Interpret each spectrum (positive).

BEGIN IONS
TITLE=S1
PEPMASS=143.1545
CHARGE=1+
72.0811 26 C4H10N+ (C4H9N lost)
79.0180 10
84.9598 72
85.0761 8 C4H9N2+ (C4H10 lost)
86.0965 5 C5H12N+ (C3H7N lost)
97.0077 6
98.0965 5 C6H12N+ (C2H7N lost)
100.1121 49 C6H14N+ (C2H5N lost)
102.0131 5
102.9704 13
103.9558 5
113.1075 6 C6H13N2+ (C2H6 lost)
114.1154 100
115.1188 6
120.0238 29
121.9664 26
122.0195 15
143.1546 17 C8H19N2+ (precursor)
END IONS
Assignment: Likely formula C8H18N2 ([M+H]+, ion C8H19N2+). Confidence 0.74. Retention 3.4 min.

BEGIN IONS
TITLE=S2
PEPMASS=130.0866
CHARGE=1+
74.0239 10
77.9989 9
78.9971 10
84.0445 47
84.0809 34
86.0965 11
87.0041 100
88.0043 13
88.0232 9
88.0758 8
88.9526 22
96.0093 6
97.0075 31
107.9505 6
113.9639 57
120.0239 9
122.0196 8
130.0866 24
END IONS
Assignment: Likely formula C6H11NO2 ([M+H]+, ion C6H12NO2+). Much of the strong signal is not assigned to this ion. Retention 3.4 min.

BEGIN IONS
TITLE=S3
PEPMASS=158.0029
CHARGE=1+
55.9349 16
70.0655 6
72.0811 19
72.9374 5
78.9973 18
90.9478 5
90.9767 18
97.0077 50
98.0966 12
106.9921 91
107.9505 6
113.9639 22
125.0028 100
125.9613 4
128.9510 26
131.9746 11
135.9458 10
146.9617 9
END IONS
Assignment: No confident formula. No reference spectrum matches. Retention 3.4 min.

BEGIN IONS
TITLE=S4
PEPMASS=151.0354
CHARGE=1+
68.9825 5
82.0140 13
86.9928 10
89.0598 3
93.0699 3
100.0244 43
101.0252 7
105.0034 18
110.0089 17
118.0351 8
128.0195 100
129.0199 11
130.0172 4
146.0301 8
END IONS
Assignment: Reads as magnesium adduct ion (MgC5H7N2O2+). Confidence 0.79. Retention 3.4 min.

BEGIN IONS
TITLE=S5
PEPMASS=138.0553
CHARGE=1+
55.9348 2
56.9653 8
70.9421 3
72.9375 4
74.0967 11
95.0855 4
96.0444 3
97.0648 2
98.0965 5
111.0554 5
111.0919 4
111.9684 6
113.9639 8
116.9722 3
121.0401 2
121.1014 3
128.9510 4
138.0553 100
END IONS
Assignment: Tentative composition C7H8NO2+. Another ion of the same compound would help confirm this. Retention 3.4 min.

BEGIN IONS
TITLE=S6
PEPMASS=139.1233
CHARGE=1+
56.9653 11
70.0655 8 C4H8N+ (C4H7N lost)
70.9422 3
72.0811 3 C4H10N+ (C4H5N lost)
72.9374 4
74.0967 30 C4H12N+ (C4H3N lost)
88.9523 2
95.0857 4 C7H11+ (CH4N2 lost)
97.0649 4
97.0761 2 C5H9N2+ (C3H6 lost)
98.0965 8 C6H12N+ (C2H3N lost)
111.0918 5 C6H11N2+ (C2H4 lost)
111.9685 10
113.9640 9
116.9664 5
116.9721 6
125.1076 3 C7H13N2+ (CH2 lost)
139.1234 100 C8H15N2+ (precursor)
END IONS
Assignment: Tentative composition C8H15N2+. This spectrum alone may not be enough to confirm it. Confidence 0.73. Retention 3.4 min.

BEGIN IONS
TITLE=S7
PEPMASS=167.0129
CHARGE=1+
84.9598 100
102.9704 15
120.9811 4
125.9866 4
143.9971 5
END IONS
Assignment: Likely inorganic or metal-containing ion. Confidence 0.80. Retention 3.4 min.

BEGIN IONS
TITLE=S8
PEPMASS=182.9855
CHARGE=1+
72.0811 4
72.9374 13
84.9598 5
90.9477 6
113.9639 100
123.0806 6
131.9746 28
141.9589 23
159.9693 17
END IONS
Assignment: Likely inorganic or metal-containing ion. Confidence 0.80. Retention 3.5 min.

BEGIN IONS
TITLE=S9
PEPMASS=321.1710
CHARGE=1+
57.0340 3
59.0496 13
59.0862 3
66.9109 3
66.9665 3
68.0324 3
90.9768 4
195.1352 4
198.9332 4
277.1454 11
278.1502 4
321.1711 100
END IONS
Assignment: Fragments with one fitting formula: 59.0496 C3H7O+, 57.0340 C3H5O+. No confident formula. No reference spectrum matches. Retention 3.5 min.

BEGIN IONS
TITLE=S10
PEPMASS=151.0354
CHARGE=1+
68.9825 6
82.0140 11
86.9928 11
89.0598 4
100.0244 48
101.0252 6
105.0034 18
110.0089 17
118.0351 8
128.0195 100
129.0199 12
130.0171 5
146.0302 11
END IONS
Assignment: Reads as magnesium adduct ion (MgC5H7N2O2+). Confidence 0.79. Retention 3.5 min.

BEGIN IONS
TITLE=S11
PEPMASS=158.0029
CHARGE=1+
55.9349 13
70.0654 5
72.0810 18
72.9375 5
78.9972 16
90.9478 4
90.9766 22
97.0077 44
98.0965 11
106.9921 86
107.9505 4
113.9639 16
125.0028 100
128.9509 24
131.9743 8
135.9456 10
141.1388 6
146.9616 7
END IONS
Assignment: No confident formula. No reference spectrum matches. Retention 3.6 min.

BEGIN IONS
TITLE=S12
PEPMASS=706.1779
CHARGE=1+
78.0340 14 C5H4N+
96.0444 5 C5H6NO+
106.0289 100 C6H4NO+
107.0322 6
124.0396 19 C6H6NO2+
END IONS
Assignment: Tentative composition C36H28N5O11+. Likely class: Carboxylic acids and derivatives. Confidence 0.80. Retention 3.6 min.

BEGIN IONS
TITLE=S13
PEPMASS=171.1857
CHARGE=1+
72.0447 7
72.0811 13 C4H10N+ (C6H13N lost)
83.0857 4 C6H11+ (C4H12N2 lost)
86.0966 8 C5H12N+ (C5H11N lost)
88.9527 9
89.0711 12
100.1122 100 C6H14N+ (C4H9N lost)
101.1155 7
111.0806 6
113.1075 27 C6H13N2+ (C4H10 lost)
122.0195 6
128.1436 5 C8H18N+ (C2H5N lost)
130.9668 8
142.1468 97
143.1500 9
148.9773 9
150.0144 10
171.1857 17 C10H23N2+ (precursor)
END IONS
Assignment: Likely formula C10H22N2 ([M+H]+, ion C10H23N2+). Confidence 0.88. Retention 3.6 min.
Possible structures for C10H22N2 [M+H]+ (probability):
  0.15 N,N,N',N'-tetraethylethene-1,2-diamine, CCN(C=CN(CC)CC)CC
  0.85 other

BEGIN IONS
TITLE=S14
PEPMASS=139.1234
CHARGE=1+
56.9653 9
70.0654 8 C4H8N+ (C4H7N lost)
72.0811 3 C4H10N+ (C4H5N lost)
72.9374 4
74.0967 32 C4H12N+ (C4H3N lost)
88.9525 2
95.0856 4 C7H11+ (CH4N2 lost)
97.0649 7
97.0761 4 C5H9N2+ (C3H6 lost)
98.0966 8 C6H12N+ (C2H3N lost)
111.0919 5 C6H11N2+ (C2H4 lost)
111.9685 6
113.9638 7
116.9664 3
116.9720 6
121.0398 3
124.1123 2
139.1234 100 C8H15N2+ (precursor)
END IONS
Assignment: Tentative composition C8H15N2+. This spectrum alone may not be enough to confirm it. Confidence 0.73. Retention 3.6 min.

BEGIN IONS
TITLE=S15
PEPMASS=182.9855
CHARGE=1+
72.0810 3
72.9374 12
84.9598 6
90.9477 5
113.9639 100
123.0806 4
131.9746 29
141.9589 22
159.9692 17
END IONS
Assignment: Likely inorganic or metal-containing ion. Confidence 0.80. Retention 3.6 min.

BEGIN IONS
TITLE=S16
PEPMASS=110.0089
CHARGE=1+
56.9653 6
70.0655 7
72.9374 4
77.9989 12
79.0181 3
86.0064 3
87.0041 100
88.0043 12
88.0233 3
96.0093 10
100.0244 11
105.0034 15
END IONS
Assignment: Reads as magnesium adduct ion (MgC3H4NO2+). Confidence 0.94. Retention 3.6 min.

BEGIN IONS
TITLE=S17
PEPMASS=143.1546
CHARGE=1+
62.9294 5
72.0811 30 C4H10N+ (C4H9N lost)
79.0181 15
84.9598 69
85.0761 9 C4H9N2+ (C4H10 lost)
88.0233 7
97.0076 5
98.0966 6 C6H12N+ (C2H7N lost)
100.1122 54 C6H14N+ (C2H5N lost)
102.9704 13
103.9557 9
113.1074 5 C6H13N2+ (C2H6 lost)
114.1154 100
115.1187 7
120.0238 26
121.9664 40
122.0195 16
143.1546 20 C8H19N2+ (precursor)
END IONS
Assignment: Likely formula C8H18N2 ([M+H]+, ion C8H19N2+). Confidence 0.73. Retention 3.7 min.

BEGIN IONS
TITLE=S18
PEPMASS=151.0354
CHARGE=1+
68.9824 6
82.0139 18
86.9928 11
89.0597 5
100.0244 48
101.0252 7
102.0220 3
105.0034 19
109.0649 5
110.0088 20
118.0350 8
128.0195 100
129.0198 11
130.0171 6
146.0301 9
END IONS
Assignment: Reads as magnesium adduct ion (MgC5H7N2O2+). Confidence 0.79. Retention 3.7 min.

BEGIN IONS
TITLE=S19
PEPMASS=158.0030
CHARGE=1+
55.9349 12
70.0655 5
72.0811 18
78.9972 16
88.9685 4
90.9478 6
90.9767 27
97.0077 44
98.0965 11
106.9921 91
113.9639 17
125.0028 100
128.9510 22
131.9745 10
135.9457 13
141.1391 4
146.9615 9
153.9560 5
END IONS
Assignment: No confident formula. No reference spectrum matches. Retention 3.7 min.

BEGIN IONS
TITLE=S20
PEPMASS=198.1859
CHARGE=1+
69.0703 43 C5H9+ (C7H15NO lost)
74.0967 39 C4H12N+ (C8H12O lost)
81.0701 53 C6H9+ (C6H15NO lost)
83.0857 96 C6H11+ (C6H13NO lost)
95.0857 36 C7H11+ (C5H13NO lost)
97.1014 50 C7H13+ (C5H11NO lost)
100.0758 38 C5H10NO+ (C7H14 lost)
106.9921 94
107.0855 33 C8H11+ (C4H13NO lost)
121.1014 33 C9H13+ (C3H11NO lost)
125.0028 100
128.9510 59
141.1391 29
158.0030 71
163.1482 77 C12H19+ (H2O + NH3 lost)
170.1779 32
181.1592 43 C12H21O+ (NH3 lost)
198.1858 66 C12H24NO+ (precursor)
END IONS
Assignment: Tentative composition C12H24NO+. Confidence 0.57. Retention 3.8 min.

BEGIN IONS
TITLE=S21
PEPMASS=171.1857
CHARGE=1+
72.0447 8
72.0810 13 C4H10N+ (C6H13N lost)
86.0965 10 C5H12N+ (C5H11N lost)
88.9527 11
89.0710 14
100.1121 100 C6H14N+ (C4H9N lost)
101.1156 7
111.0805 7
113.1074 23 C6H13N2+ (C4H10 lost)
122.0196 5
128.1437 6 C8H18N+ (C2H5N lost)
130.9667 8
132.0039 4
142.1467 96
143.1500 9
148.9774 8
150.0145 13
171.1857 20 C10H23N2+ (precursor)
END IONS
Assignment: Likely formula C10H22N2 ([M+H]+, ion C10H23N2+). Confidence 0.88. Retention 3.8 min.
Possible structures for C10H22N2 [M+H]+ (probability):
  0.15 N,N,N',N'-tetraethylethene-1,2-diamine, CCN(C=CN(CC)CC)CC
  0.85 other

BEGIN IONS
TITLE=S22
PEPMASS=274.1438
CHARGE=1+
69.0702 4 C5H9+
84.0809 4 C5H10N+ (C11H10O3 lost)
86.0965 20 C5H12N+ (C11H8O3 lost)
90.9766 7
112.0758 13 C6H10NO+ (C10H10O2 lost)
123.0442 17 C7H7O2+ (C9H13NO lost)
133.0648 4 C9H9O+ (C7H11NO2 lost)
143.0494 6 C10H7O+ (C6H13NO2 lost)
147.0442 9 C9H7O2+ (C7H13NO lost)
150.0914 6 C9H12NO+ (C7H8O2 lost)
151.0995 4
152.1071 8 C9H14NO+ (C7H6O2 lost)
161.0596 16 C10H9O2+ (C6H11NO lost)
171.0442 8 C11H7O2+ (C5H13NO lost)
189.0550 94 C11H9O3+ (C5H11N lost)
190.0583 12
246.9432 4
274.1438 100 C16H20NO3+ (precursor)
END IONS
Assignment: Tentatively O=C(C=CC=Cc1ccc(O)c(O)c1)N1CCCCC1 (C16H19NO3, [M+H]+). Confidence 0.66. Retention 3.9 min.
Possible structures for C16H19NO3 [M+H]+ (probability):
  0.66 O=C(C=CC=Cc1ccc(O)c(O)c1)N1CCCCC1
  0.34 other

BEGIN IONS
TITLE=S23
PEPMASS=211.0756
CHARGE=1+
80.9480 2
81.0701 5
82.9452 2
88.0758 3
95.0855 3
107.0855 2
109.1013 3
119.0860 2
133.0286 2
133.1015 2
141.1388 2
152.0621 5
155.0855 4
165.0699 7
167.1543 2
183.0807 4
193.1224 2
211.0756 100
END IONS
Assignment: Tentative composition C14H11O2+. Retention 3.9 min.

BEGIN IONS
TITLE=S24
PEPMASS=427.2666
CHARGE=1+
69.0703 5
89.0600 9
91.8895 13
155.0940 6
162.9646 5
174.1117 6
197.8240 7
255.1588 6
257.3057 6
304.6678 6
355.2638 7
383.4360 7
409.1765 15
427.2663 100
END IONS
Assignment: Ion formula C21H40NaO7+; adduct and structure open. Another ion of the same compound would help confirm this. Retention 3.9 min.

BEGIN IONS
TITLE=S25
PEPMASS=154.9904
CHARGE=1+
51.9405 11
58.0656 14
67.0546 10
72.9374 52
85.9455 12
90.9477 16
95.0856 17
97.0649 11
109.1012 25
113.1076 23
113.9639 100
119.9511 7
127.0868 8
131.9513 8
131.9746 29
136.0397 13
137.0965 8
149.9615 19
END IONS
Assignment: Reads as iron adduct ion (FeC4H7N2O+). Confidence 0.94. Retention 4.0 min.
